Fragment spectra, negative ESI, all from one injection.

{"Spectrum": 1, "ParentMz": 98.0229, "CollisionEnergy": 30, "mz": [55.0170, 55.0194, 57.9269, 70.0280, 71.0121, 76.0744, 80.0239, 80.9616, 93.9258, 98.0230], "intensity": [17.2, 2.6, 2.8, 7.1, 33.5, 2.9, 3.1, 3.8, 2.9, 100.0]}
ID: Neutral losses: HCN to 71.0121, CO to 70.0280, HNCO to 55.0170. Retention time: 9.8 min.

{"Spectrum": 2, "ParentMz": 325.1830, "Charge": "1-", "CollisionEnergy": 30, "mz": [183.0109, 197.0267, 325.1831], "intensity": [1.6, 1.3, 100.0], "ann": ["C8H7O3S- (C10H22 lost)", "C9H9O3S- (C9H20 lost)", "C18H29O3S- (precursor)"]}
ID: [M-H]- of C18H30O3S; a weak lead is 4-dodecan-3-ylbenzenesulfonic acid, CCCCCCCCCC(CC)c1ccc(S(=O)(=O)O)cc1 or something close to it. Likely class: Benzene and substituted derivatives. (p = 0.51). Retention time: 9.9 min.
Ranked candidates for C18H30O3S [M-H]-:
  4-dodecan-3-ylbenzenesulfonic acid, CCCCCCCCCC(CC)c1ccc(S(=O)(=O)O)cc1 0.09
  4-dodecan-4-ylbenzenesulfonic acid, CCCCCCCCC(CCC)c1ccc(S(=O)(=O)O)cc1 0.07
  4-dodecan-5-ylbenzenesulfonic acid, CCCCCCCC(CCCC)c1ccc(S(=O)(=O)O)cc1 0.06
  4-dodecan-6-ylbenzenesulfonic acid, CCCCCCC(CCCCC)c1ccc(S(=O)(=O)O)cc1 0.04
  something else 0.74

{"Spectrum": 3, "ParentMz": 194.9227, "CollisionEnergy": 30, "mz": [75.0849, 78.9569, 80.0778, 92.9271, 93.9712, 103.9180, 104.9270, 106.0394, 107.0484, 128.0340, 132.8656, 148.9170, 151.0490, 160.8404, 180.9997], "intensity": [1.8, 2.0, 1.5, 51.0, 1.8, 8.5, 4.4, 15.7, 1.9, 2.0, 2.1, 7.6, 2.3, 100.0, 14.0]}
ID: Reads as inorganic or metal-containing ion. (p = 0.80). Retention time: 10.2 min.

{"Spectrum": 4, "ParentMz": 215.1274, "Charge": "1-", "CollisionEnergy": 30, "mz": [59.0121, 61.9866, 122.8923, 125.8715, 153.1267, 154.1302, 157.8614, 168.8853, 171.1378, 186.8960, 197.1167, 198.1201, 215.1274], "intensity": [1.5, 2.4, 10.4, 6.1, 27.3, 2.3, 4.5, 1.6, 1.0, 13.2, 36.4, 3.1, 100.0], "ann": ["", "", "", "", "C10H17O- (CH2O3 lost)", "", "", "", "", "", "C11H17O3- (H2O lost)", "", "C11H19O4- (precursor)"]}
ID: Tentative composition C11H19O4-. This spectrum alone may not be enough to confirm it. (p = 0.63). Retention time: 10.3 min.
Ranked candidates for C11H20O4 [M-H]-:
  Undecanedioic acid, O=C(O)CCCCCCCCCC(=O)O 0.26
  something else 0.74

{"Spectrum": 5, "ParentMz": 289.1005, "Charge": "1-", "CollisionEnergy": 30, "mz": [71.9894, 74.0052, 128.0519, 158.0595, 171.0580, 172.0615, 192.0472, 193.0509, 289.1006], "intensity": [3.2, 100.0, 3.6, 1.7, 75.5, 4.2, 64.6, 4.3, 9.6], "ann": ["", "", "", "", "C7H11N2OS- (C8H6O lost)", "", "C10H10NOS- (C5H7NO lost)", "", "C15H17N2O2S- (precursor)"]}
ID: Ion C15H17N2O2S-, likely [M-H]- of C15H18N2O2S; structure open. (p = 0.99). Retention time: 10.3 min.
Ranked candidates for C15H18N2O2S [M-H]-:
  CC1(C)CN2C(=O)C(NC(=O)Cc3ccccc3)C2S1 (in silico) 0.20
  something else 0.80

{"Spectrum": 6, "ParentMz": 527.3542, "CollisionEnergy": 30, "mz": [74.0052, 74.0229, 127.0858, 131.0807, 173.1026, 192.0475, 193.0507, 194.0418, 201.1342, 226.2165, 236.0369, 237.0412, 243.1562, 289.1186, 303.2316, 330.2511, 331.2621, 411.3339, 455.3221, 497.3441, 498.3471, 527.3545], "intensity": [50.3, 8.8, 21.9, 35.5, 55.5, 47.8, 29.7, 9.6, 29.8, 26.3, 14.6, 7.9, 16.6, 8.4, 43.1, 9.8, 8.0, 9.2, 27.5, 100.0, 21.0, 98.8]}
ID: Ion C25H47N6O6-, likely [M-H]- of C25H48N6O6; structure open. Retention time: 10.4 min.

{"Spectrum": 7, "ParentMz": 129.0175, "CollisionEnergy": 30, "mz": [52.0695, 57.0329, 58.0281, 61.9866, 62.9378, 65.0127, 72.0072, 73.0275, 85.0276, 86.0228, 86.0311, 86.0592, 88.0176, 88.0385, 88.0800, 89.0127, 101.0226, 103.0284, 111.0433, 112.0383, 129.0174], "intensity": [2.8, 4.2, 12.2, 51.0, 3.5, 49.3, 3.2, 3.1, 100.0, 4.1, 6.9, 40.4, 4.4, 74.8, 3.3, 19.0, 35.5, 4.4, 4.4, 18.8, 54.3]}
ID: Neutral losses: CO to 101.0226, CO2 to 85.0276. The spectrum may be mixed. Retention time: 10.6 min.

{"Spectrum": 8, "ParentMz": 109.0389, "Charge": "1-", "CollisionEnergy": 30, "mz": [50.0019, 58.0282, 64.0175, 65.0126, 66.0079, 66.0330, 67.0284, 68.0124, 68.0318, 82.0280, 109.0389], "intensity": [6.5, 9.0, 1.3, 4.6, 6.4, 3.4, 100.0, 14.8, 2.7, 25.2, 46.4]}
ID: Neutral losses: HCN to 82.0280, C2H2O to 67.0284. Retention time: 11.5 min.

{"Spectrum": 9, "ParentMz": 722.4916, "Charge": "1-", "CollisionEnergy": 30, "mz": [78.9572, 140.0106, 152.9942, 168.0415, 199.1686, 224.0681, 227.2003, 228.2039, 255.2316, 259.2412, 303.2317, 304.2350, 418.2713, 434.2653, 436.2813, 452.2779, 662.4727, 663.4790], "intensity": [3.4, 1.4, 1.0, 3.5, 3.2, 1.5, 100.0, 6.5, 3.0, 1.6, 25.3, 2.7, 1.0, 1.2, 3.7, 2.3, 23.2, 5.2], "ann": ["", "", "", "", "", "", "C14H27O2-", "", "", "", "C20H31O2-", "", "", "", "", "", "C35H69NO8P- (C2H4O2 lost)", ""]}
ID: Probably PC 28:0, C36H72NO8P, as [M+HCOO]-. (p = 0.79). Retention time: 11.6 min.

{"Spectrum": 10, "ParentMz": 317.2108, "Charge": "1-", "CollisionEnergy": 30, "mz": [71.0339, 72.9911, 107.0845, 121.1006, 125.0958, 135.1157, 161.1317, 175.1476, 176.1515, 215.1794, 271.2055, 299.2022, 317.2108], "intensity": [1.1, 5.0, 1.6, 1.0, 0.9, 1.7, 2.2, 2.1, 0.9, 4.9, 4.8, 1.9, 100.0], "ann": ["", "", "", "C9H13- (C11H16O3 lost)", "C8H13O- (C12H16O2 lost)", "", "C12H17- (C8H12O3 lost)", "C13H19- (C7H10O3 lost)", "", "C16H23- (C4H6O3 lost)", "C19H27O- (CH2O2 lost)", "", "C20H29O3- (precursor)"]}
ID: Ion formula C20H29O3-; adduct and structure open. (p = 1.00). Retention time: 12.5 min.

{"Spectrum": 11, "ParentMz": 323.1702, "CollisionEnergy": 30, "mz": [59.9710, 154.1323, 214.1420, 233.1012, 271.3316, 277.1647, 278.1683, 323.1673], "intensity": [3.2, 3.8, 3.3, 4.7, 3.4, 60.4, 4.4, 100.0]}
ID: Neutral losses: CH2O2 to 277.1647. Tentative formulas, best first: C15H23N4O4-, score 0.10. Retention time: 12.6 min.

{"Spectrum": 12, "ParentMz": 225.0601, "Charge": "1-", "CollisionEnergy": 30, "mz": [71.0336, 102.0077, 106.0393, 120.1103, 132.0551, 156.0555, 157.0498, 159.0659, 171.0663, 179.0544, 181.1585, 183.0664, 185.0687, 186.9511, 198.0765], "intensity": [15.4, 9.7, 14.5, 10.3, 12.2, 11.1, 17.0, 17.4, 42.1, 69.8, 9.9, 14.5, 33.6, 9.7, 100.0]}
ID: Neutral losses: CH2O2 to 179.0544. Retention time: 12.6 min.

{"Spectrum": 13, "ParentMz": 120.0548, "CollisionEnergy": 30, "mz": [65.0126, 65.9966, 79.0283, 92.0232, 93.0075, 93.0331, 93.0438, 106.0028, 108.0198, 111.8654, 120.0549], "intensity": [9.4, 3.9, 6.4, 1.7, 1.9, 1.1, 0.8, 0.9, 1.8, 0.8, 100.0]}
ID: Neutral losses: C2H4 to 92.0232. Retention time: 12.7 min.

{"Spectrum": 14, "ParentMz": 269.2111, "CollisionEnergy": 30, "mz": [59.0120, 62.9624, 197.1899, 211.2052, 211.2261, 212.2085, 223.2053, 225.2209, 251.2003, 269.2111], "intensity": [1.8, 9.6, 1.1, 30.2, 0.6, 3.5, 1.5, 3.7, 1.8, 100.0], "ann": ["", "", "", "C14H27O- (C2H2O2 lost)", "", "", "C15H27O- (CH2O2 lost)", "C15H29O- (CO2 lost)", "C16H27O2- (H2O lost)", "C16H29O3- (precursor)"]}
ID: [M-H]- of C16H30O3; a weak lead is 3-tridecyloxirane-2-carboxylic acid, CCCCCCCCCCCCCC1OC1C(=O)O or something close to it. (p = 0.59). Retention time: 13.2 min.
Ranked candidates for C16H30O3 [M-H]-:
  3-tridecyloxirane-2-carboxylic acid, CCCCCCCCCCCCCC1OC1C(=O)O 0.59
  tetradecyl 2-oxoacetate, CCCCCCCCCCCCCCOC(=O)C=O 0.03
  something else 0.38

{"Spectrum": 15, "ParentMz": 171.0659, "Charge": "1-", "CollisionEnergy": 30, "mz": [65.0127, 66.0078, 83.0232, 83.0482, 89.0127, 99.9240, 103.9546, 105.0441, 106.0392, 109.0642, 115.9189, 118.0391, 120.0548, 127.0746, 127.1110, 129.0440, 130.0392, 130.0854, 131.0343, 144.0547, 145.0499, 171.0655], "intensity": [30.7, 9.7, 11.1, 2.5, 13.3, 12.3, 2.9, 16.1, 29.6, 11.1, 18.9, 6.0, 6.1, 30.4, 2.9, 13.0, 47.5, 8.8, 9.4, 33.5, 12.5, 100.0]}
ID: Neutral losses: HCN to 144.0547. Retention time: 13.3 min.

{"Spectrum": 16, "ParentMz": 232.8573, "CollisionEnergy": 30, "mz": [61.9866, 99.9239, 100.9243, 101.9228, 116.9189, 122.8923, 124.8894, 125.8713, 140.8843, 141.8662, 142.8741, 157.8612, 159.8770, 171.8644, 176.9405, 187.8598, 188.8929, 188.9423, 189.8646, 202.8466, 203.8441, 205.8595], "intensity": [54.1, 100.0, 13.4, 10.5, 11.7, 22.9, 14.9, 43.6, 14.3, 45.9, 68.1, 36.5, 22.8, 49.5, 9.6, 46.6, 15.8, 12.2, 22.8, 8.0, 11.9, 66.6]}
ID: Reads as inorganic or metal-containing ion. (p = 0.80). Retention time: 13.7 min.

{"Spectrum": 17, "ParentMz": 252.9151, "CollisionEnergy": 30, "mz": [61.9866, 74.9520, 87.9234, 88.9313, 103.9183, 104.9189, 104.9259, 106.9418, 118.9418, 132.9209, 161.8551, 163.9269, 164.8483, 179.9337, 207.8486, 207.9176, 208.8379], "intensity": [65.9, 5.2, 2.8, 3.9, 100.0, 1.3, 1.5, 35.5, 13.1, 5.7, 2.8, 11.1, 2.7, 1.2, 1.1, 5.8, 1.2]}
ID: Reads as inorganic or metal-containing ion. (p = 0.80). Retention time: 14.3 min.

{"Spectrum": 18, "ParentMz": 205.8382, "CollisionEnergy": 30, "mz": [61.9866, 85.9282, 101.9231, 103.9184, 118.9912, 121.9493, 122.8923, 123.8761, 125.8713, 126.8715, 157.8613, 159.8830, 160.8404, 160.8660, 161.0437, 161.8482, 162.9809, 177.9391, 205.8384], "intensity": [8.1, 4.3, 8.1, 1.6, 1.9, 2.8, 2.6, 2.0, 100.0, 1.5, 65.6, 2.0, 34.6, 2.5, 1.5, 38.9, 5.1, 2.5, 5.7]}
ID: Reads as inorganic or metal-containing ion. (p = 0.80). Retention time: 14.7 min.

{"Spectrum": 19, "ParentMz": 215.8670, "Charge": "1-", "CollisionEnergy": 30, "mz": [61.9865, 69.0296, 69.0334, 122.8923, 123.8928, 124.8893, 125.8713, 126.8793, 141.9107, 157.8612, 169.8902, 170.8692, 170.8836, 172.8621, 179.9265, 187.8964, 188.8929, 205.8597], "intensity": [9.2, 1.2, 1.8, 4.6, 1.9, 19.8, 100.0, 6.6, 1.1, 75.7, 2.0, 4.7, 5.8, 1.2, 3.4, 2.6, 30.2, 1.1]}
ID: Reads as inorganic or metal-containing ion. (p = 0.80). Retention time: 14.8 min.

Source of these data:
Species: Homo sapiens
Preparation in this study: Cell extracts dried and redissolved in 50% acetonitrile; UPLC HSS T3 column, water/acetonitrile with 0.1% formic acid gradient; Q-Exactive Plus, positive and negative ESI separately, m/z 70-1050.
Run details: time: 72 h pyruvate deprivation; treatment: nicotinamide 10 mM for 6 h, then pyruvate deprivation; genotype: wild type (negative control shRNA); material: colorectal cancer cells; method: negative mode, HSS T3 reversed phase; strain: RKO
Title: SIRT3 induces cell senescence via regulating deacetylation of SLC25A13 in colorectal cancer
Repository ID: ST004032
